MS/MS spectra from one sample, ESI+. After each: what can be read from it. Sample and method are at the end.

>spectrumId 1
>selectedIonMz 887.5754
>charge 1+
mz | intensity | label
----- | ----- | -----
531.241 | 6 | C33H31N4O3+
532.245 | 2 | 
559.237 | 3 | 
591.265 | 100 | C35H35N4O5+
592.267 | 58 | C35H36N4O5+•
593.270 | 14 | 
608.266 | 5 | 
609.274 | 46 | C35H37N4O6+
610.277 | 21 | 
611.280 | 5 | 
869.563 | 23 | C55H73N4O5+ (H2O lost)
870.567 | 17 | C55H74N4O5+•
871.569 | 5 | 
887.573 | 41 | precursor
ID: Best ion formula, uncertain: C55H75N4O6+. This spectrum alone may not be enough to confirm it. (p = 0.57). RT 13.3 min.
Chance of each structure for C55H74N4O6 [M+H]+: Bacteriochlorophyll B, CC=C1c2cc3[nH]c4c(c3C)C(=O)C(C(=O)OC)c4c3nc(cc4[nH]c(cc(n2)C1C)c(C(C)=O)c4C)C(C)C3CCC(=O)OCC=C(C)CCCC(C)CCCC(C)CCCC(C)C, p=0.10 | C=Cc1c2[nH]c(c1C)C=C1NC(=C3c4[nH]c(c(C)c4C(=O)C3C(=O)OC)C=c3[nH]c(c(C=O)c3CC)=C2)C(CCC(=O)OCC=C(C)CCCC(C)CCCC(C)CCCC(C)C)C1C, p=0.03 | not listed, p=0.87

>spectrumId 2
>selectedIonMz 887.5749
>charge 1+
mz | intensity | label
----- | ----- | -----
531.242 | 6 | C33H31N4O3+
559.238 | 3 | 
591.265 | 100 | C35H35N4O5+
592.267 | 53 | C35H36N4O5+•
593.270 | 12 | 
594.273 | 2 | 
608.266 | 5 | 
609.274 | 42 | C35H37N4O6+
610.277 | 18 | 
611.280 | 4 | 
869.563 | 20 | C55H73N4O5+ (H2O lost)
870.566 | 15 | C55H74N4O5+•
871.569 | 5 | 
887.573 | 39 | precursor
ID: Best ion formula, uncertain: C55H75N4O6+. This spectrum alone may not be enough to confirm it. (p = 0.78). RT 13.3 min.
Chance of each structure for C55H74N4O6 [M+H]+: Bacteriochlorophyll B, CC=C1c2cc3[nH]c4c(c3C)C(=O)C(C(=O)OC)c4c3nc(cc4[nH]c(cc(n2)C1C)c(C(C)=O)c4C)C(C)C3CCC(=O)OCC=C(C)CCCC(C)CCCC(C)CCCC(C)C, p=0.13 | C=Cc1c2[nH]c(c1C)C=C1NC(=C3c4[nH]c(c(C)c4C(=O)C3C(=O)OC)C=c3[nH]c(c(C=O)c3CC)=C2)C(CCC(=O)OCC=C(C)CCCC(C)CCCC(C)CCCC(C)C)C1C, p=0.04 | C=CC1=C(C)C2=NC1=CC1=NC(=CC3=C(C)C4=C(O)C(C(=O)OC)C(=C5NC(=C2)C(C)C5CCC(=O)OCC=C(C)CCCC(C)CCCC(C)CCCC(C)C)C4=N3)C(CC)=C1OC, p=0.03 | not listed, p=0.80

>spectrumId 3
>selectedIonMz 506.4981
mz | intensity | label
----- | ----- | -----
95.086 | 1 | C7H11+
109.101 | 1 | C8H13+
236.239 | 2 | C16H30N+
240.235 | 1 | C15H30NO+
252.270 | 1 | C17H34N+
254.249 | 4 | C16H32NO+
255.251 | 1 | 
270.281 | 1 | C17H36NO+
278.249 | 1 | C18H32NO+
306.280 | 2 | C20H36NO+
460.490 | 1 | C32H62N+ (CH2O2 lost)
488.485 | 7 | C33H62NO+ (H2O lost)
489.489 | 3 | 
506.496 | 100 | precursor
ID: Best ion formula, uncertain: C33H64NO2+. (p = 0.83). RT 13.3 min.

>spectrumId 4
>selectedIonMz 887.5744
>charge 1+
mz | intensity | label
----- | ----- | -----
531.242 | 5 | C33H31N4O3+
559.240 | 2 | 
591.264 | 100 | C35H35N4O5+
592.267 | 47 | 
593.270 | 10 | 
608.266 | 5 | 
609.274 | 51 | C35H37N4O6+
610.278 | 21 | 
611.281 | 5 | 
869.563 | 16 | C55H73N4O5+ (H2O lost)
870.564 | 12 | C55H74N4O5+•
871.568 | 4 | 
887.573 | 49 | precursor
ID: Best ion formula, uncertain: C55H75N4O6+. This spectrum alone may not be enough to confirm it. (p = 0.78). RT 13.3 min.
Chance of each structure for C55H74N4O6 [M+H]+: Bacteriochlorophyll B, CC=C1c2cc3[nH]c4c(c3C)C(=O)C(C(=O)OC)c4c3nc(cc4[nH]c(cc(n2)C1C)c(C(C)=O)c4C)C(C)C3CCC(=O)OCC=C(C)CCCC(C)CCCC(C)CCCC(C)C, p=0.13 | C=Cc1c2[nH]c(c1C)C=C1NC(=C3c4[nH]c(c(C)c4C(=O)C3C(=O)OC)C=c3[nH]c(c(C=O)c3CC)=C2)C(CCC(=O)OCC=C(C)CCCC(C)CCCC(C)CCCC(C)C)C1C, p=0.04 | C=CC1=C(C)C2=NC1=CC1=NC(=CC3=C(C)C4=C(O)C(C(=O)OC)C(=C5NC(=C2)C(C)C5CCC(=O)OCC=C(C)CCCC(C)CCCC(C)CCCC(C)C)C4=N3)C(CC)=C1OC, p=0.03 | not listed, p=0.80

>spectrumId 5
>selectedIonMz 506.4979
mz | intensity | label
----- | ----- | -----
81.069 | 1 | C6H9+
95.086 | 1 | C7H11+
109.101 | 1 | C8H13+
137.060 | 1 | C8H9O2+
236.238 | 1 | C16H30N+
240.235 | 1 | 
252.270 | 1 | C17H34N+
254.249 | 4 | C16H32NO+
270.280 | 1 | C17H36NO+
278.248 | 1 | C18H32NO+
306.281 | 2 | C20H36NO+
488.486 | 7 | C33H62NO+ (H2O lost)
489.488 | 3 | 
506.496 | 100 | precursor
ID: Likely the lipid Cer 33:1;O2 (C33H65NO3, [M+H-H2O]+). (p = 0.74). RT 13.3 min.

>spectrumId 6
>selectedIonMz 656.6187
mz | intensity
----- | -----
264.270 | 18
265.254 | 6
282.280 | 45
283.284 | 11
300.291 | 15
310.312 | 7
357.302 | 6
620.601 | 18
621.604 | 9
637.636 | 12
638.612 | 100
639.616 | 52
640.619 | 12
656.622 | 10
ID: No formula scored well. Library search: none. The spectrum may be mixed. RT 13.4 min.

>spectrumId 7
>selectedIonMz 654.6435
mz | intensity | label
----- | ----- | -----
264.270 | 20 | C18H34N+
265.254 | 8 | C18H33O+
282.281 | 51 | C18H36NO+
283.285 | 10 | 
300.291 | 23 | C18H38NO2+
310.312 | 7 | C20H40NO+
620.602 | 19 | C40H78NO3+ (CH6O lost)
621.605 | 8 | 
636.633 | 37 | C41H82NO3+ (H2O lost)
637.636 | 21 | 
638.612 | 100 | C40H80NO4+ (CH4 lost)
639.615 | 46 | 
640.620 | 11 | 
654.642 | 7 | precursor
ID: C41H84NO4+; most likely C41H83NO4 as [M+H]+. No structure assigned. Likely class: Sphingolipids. (p = 0.99). RT 13.4 min.

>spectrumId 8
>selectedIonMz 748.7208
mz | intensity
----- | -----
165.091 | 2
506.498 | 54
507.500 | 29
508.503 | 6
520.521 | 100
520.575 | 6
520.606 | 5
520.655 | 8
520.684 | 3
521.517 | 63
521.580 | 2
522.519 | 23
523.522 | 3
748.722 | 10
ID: Ranked ion formulas (unconfirmed): C48H94NO4+ 0.74. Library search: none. The spectrum may be mixed. RT 13.4 min.

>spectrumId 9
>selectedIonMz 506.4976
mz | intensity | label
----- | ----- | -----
95.085 | 1 | C7H11+
109.101 | 1 | C8H13+
137.061 | 1 | C8H9O2+
236.239 | 2 | C16H30N+
252.269 | 1 | C17H34N+
254.249 | 3 | C16H32NO+
255.254 | 1 | 
270.281 | 1 | C17H36NO+
278.249 | 1 | C18H32NO+
306.282 | 2 | C20H36NO+
460.490 | 1 | C32H62N+ (CH2O2 lost)
488.486 | 9 | C33H62NO+ (H2O lost)
489.488 | 3 | 
506.496 | 100 | precursor
ID: Likely the lipid Cer 33:1;O2 (C33H65NO3, [M+H-H2O]+). (p = 0.74). RT 13.4 min.

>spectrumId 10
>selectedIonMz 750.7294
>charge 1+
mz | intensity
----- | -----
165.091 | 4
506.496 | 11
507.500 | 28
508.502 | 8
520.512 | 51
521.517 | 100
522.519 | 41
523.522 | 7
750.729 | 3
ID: Ranked ion formulas (unconfirmed): C48H97NO2P+ 0.11. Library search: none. RT 13.4 min.

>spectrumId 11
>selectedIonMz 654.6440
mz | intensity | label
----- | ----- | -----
264.270 | 29 | C18H34N+
265.254 | 9 | C18H33O+
282.281 | 62 | C18H36NO+
283.284 | 11 | 
300.291 | 30 | C18H38NO2+
618.623 | 10 | C41H80NO2+ (2 H2O lost)
620.602 | 19 | C40H78NO3+ (CH6O lost)
621.604 | 9 | 
636.633 | 72 | C41H82NO3+ (H2O lost)
637.636 | 34 | 
638.612 | 100 | C40H80NO4+ (CH4 lost)
639.616 | 46 | 
640.618 | 12 | 
654.643 | 13 | precursor
ID: C41H84NO4+; most likely C41H83NO4 as [M+H]+. No structure assigned. (p = 0.99). RT 13.4 min.

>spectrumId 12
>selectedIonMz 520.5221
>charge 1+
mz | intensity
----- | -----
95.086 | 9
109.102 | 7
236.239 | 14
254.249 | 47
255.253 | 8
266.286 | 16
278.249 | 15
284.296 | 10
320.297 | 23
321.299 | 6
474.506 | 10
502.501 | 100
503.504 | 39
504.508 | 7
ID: Fragments with one fitting formula: 109.102 C8H13+, 95.086 C7H11+. No formula scored well. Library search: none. RT 13.4 min.

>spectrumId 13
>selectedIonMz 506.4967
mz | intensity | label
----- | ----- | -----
95.086 | 1 | C7H11+
109.101 | 1 | C8H13+
137.059 | 1 | C8H9O2+
236.238 | 1 | C16H30N+
252.273 | 1 | 
254.250 | 3 | C16H32NO+
255.254 | 1 | 
270.279 | 1 | C17H36NO+
278.250 | 1 | C18H32NO+
306.281 | 2 | C20H36NO+
460.492 | 1 | C32H62N+ (CH2O2 lost)
488.485 | 7 | C33H62NO+ (H2O lost)
489.487 | 3 | 
506.496 | 100 | precursor
ID: Likely the lipid Cer 33:1;O2 (C33H65NO3, [M+H-H2O]+). (p = 0.74). RT 13.4 min.

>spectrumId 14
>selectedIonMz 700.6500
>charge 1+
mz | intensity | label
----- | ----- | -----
252.271 | 5 | 
264.270 | 18 | C18H34N+
265.254 | 7 | C18H33O+
282.281 | 49 | C18H36NO+
283.284 | 10 | 
300.291 | 11 | C18H38NO2+
646.617 | 14 | C42H80NO3+ (3 H2O lost)
647.621 | 8 | 
664.629 | 33 | C42H82NO4+ (2 H2O lost)
665.630 | 16 | 
682.638 | 100 | C42H84NO5+ (H2O lost)
683.642 | 55 | 
684.647 | 15 | 
700.648 | 14 | precursor
ID: C42H86NO6+; most likely C42H85NO6 as [M+H]+. No structure assigned. (p = 0.98). RT 13.4 min.

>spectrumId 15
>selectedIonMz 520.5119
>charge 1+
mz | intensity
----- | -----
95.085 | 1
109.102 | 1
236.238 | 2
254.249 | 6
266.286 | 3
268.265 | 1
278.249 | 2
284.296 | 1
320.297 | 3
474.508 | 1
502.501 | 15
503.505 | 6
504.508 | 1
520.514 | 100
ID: Mass differences fit H2O to 502.501. Fragments with one fitting formula: 109.102 C8H13+, 95.085 C7H11+. No formula scored well. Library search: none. The spectrum may be mixed. RT 13.4 min.

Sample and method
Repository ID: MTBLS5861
